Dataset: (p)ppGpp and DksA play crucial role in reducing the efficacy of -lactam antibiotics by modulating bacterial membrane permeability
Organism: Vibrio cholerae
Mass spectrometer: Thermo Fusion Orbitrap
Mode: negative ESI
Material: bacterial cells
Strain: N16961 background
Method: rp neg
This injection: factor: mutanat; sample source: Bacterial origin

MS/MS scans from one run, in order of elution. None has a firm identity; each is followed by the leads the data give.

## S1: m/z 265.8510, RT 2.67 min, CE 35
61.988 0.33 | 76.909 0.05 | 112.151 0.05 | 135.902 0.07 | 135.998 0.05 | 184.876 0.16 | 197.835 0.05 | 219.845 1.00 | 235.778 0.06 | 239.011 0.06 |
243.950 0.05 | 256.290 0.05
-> Likely inorganic or metal-containing ion. Confidence 0.80.

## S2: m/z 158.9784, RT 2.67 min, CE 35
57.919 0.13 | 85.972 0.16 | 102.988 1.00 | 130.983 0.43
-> Reads as magnesium adduct ion (MgC3H3O6-). A better scan would help confirm this. Confidence 0.84.

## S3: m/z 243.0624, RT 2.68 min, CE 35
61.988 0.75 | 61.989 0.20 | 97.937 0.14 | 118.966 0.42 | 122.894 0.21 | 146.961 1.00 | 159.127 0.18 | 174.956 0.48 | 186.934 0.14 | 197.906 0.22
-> The ion is C9H11N2O6-. Some main peaks are unassigned, so the spectrum may be mixed.

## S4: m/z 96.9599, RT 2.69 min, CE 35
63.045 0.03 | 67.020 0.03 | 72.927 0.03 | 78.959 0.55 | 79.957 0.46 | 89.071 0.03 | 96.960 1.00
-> Likely inorganic or metal-containing ion. A better scan would help confirm this. Confidence 0.78.

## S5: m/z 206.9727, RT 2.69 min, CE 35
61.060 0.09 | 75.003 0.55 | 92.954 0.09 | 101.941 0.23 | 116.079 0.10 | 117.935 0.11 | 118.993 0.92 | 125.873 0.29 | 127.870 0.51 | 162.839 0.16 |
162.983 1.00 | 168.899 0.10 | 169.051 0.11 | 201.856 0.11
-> Likely inorganic or metal-containing ion. Confidence 0.80.

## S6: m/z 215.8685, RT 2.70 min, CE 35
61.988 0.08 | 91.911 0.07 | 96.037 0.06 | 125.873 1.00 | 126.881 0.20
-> Likely inorganic or metal-containing ion. Confidence 0.80.

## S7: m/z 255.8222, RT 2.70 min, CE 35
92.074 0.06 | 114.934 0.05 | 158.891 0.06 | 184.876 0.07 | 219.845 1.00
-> Likely inorganic or metal-containing ion. Confidence 0.65.

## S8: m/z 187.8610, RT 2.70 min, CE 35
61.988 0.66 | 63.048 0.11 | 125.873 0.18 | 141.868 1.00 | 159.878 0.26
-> Likely inorganic or metal-containing ion. Confidence 0.80.

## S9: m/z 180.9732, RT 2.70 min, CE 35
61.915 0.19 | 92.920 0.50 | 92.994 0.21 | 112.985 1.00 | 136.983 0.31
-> Likely inorganic or metal-containing ion. Confidence 0.80.

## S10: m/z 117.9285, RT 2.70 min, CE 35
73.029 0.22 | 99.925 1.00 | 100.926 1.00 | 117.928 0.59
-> Likely inorganic or metal-containing ion. Confidence 0.80.

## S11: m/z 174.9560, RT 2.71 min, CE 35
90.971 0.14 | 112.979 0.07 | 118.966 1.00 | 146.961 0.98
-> Reads as calcium adduct ion (CaC3H3O6-). Confidence 0.89.

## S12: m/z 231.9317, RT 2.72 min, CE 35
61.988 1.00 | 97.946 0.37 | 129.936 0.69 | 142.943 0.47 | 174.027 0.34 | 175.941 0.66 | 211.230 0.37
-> Likely inorganic or metal-containing ion. Confidence 0.80.

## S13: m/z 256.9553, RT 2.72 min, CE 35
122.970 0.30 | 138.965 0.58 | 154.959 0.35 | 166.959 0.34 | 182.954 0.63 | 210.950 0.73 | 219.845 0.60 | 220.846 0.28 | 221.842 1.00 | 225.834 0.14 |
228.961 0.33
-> Likely inorganic or metal-containing ion. Confidence 0.80.

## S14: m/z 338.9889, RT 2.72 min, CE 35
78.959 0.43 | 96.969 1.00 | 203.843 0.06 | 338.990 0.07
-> Ion C6H13O12P2-, likely [M-H]- of C6H14O12P2; structure open. A better scan would help confirm this. Confidence 0.85.
Chance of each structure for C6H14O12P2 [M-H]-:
  Fructose 2,6-bisphosphate, O=P(O)(O)OCC1OC(CO)(OP(=O)(O)O)C(O)C1O: 0.29
  Fosfructose, O=P(O)(O)OCC1OC(O)(COP(=O)(O)O)C(O)C1O: 0.13
  Glucose-1,6-diphosphate, O=P(O)(O)OCC1OC(OP(=O)(O)O)C(O)C(O)C1O: 0.10
  none of these: 0.48
Annotated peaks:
  338.990 C6H13O12P2- (precursor)
  96.969 H2O4P-
  78.959 O3P-

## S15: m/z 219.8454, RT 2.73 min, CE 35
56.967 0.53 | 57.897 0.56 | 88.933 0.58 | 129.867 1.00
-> Likely inorganic or metal-containing ion. Confidence 0.65.

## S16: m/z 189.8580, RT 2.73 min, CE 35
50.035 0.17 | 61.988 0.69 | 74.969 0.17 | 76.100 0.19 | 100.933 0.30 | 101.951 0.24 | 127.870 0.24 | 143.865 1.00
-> Likely inorganic or metal-containing ion. Confidence 0.80.
